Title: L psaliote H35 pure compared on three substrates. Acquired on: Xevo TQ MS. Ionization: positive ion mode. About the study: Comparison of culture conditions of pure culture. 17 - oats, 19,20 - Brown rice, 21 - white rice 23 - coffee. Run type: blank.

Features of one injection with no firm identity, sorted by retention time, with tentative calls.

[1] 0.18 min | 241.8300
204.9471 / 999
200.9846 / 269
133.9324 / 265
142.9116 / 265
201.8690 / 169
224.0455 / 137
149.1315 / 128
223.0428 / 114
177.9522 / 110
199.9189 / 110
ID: Likely inorganic or metal-containing ion.

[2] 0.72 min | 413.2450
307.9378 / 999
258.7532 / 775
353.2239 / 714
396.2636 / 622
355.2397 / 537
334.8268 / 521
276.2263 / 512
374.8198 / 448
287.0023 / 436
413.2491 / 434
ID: Precursor loses C2H4O2 to 353.2239. No confident formula. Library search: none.

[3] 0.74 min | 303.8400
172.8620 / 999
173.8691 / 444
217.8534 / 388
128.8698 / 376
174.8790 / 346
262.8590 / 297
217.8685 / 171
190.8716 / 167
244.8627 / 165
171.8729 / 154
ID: Likely inorganic or metal-containing ion.
